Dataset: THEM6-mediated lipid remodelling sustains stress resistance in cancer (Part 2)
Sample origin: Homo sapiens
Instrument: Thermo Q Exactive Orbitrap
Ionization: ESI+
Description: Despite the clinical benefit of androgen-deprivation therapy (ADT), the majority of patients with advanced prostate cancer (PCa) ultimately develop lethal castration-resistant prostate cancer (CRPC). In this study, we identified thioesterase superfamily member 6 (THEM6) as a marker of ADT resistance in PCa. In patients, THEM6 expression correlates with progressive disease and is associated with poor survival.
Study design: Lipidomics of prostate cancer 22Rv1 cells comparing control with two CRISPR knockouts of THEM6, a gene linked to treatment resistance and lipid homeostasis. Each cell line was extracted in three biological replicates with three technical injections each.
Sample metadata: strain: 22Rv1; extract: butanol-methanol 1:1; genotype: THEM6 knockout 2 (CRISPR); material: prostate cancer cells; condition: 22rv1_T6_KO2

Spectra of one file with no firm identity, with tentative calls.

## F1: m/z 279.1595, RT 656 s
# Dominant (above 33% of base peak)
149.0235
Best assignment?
C16H23O4+; most likely C16H22O4 as [M+H]+. No structure assigned. Likely class: Benzene and substituted derivatives.
Annotated peaks: 149.0235: C8H5O3+ (C8H18O lost)
Structure candidates for C16H22O4 [M+H]+, most likely first: Dibutyl phthalate, CCCCOC(=O)c1ccccc1C(=O)OCCCC, p=0.27 | Diisobutyl phthalate, CC(C)COC(=O)c1ccccc1C(=O)OCC(C)C, p=0.10 | Octyl hydrogen phthalate, CCCCCCCCOC(=O)c1ccccc1C(=O)O, p=0.07 | other, p=0.56

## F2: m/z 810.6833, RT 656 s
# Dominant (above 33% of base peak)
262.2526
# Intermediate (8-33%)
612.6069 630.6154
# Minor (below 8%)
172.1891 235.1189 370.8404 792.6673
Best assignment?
Tentative composition C48H92NO8+. Another ion of the same compound would help confirm this.
Annotated peaks: 612.6069: C42H78NO+ (C6H14O7 lost) | 262.2526: C18H32N+

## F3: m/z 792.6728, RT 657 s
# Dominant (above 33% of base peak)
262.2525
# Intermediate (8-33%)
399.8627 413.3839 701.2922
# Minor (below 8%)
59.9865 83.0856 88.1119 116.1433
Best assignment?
A weak lead: HexCer 42:2;O2, C48H91NO8, [M+H-H2O]+.
Annotated peaks: 262.2525: C18H32N+ | 116.1433: C7H18N+ | 88.1119: C5H14N+ | 83.0856: C6H11+

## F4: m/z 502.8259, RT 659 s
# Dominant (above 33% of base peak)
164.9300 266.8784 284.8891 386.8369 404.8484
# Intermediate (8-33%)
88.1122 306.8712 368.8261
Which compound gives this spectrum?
Likely inorganic or metal-containing ion.

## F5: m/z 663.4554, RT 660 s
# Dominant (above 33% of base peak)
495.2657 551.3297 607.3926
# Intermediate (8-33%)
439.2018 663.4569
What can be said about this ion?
Likely Tris(2,4-di-tert-butylphenyl)phosphate, CC(C)(C)c1ccc(OP(=O)(Oc2ccc(C(C)(C)C)cc2C(C)(C)C)Oc2ccc(C(C)(C)C)cc2C(C)(C)C)c(C(C)(C)C)c1 (C42H63O4P, [M+H]+). Likely class: Organic phosphoric acids and derivatives.
Annotated peaks: 663.4569: precursor | 607.3926: C38H56O4P+ (C4H8 lost) | 551.3297: C34H48O4P+ (C8H16 lost) | 495.2657: C30H40O4P+ (C12H24 lost) | 439.2018: C26H32O4P+
Structure candidates for C42H63O4P [M+H]+, most likely first: Tris(2,4-di-tert-butylphenyl)phosphate, CC(C)(C)c1ccc(OP(=O)(Oc2ccc(C(C)(C)C)cc2C(C)(C)C)Oc2ccc(C(C)(C)C)cc2C(C)(C)C)c(C(C)(C)C)c1, p=0.80 | tris(3,5-ditert-butylphenyl) phosphate, CC(C)(C)c1cc(OP(=O)(Oc2cc(C(C)(C)C)cc(C(C)(C)C)c2)Oc2cc(C(C)(C)C)cc(C(C)(C)C)c2)cc(C(C)(C)C)c1, p=0.04 | other, p=0.16

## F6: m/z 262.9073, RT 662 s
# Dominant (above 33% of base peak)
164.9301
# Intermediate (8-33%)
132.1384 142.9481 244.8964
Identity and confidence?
Likely inorganic or metal-containing ion.

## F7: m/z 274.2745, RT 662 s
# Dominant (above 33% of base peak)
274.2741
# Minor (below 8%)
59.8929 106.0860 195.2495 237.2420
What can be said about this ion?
Composition C16H36NO2+; not identified further.

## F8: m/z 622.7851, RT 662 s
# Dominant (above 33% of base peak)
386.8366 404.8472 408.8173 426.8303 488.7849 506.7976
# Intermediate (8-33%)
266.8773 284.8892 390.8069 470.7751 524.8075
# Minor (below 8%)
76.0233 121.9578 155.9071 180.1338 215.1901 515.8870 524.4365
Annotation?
Likely inorganic or metal-containing ion.
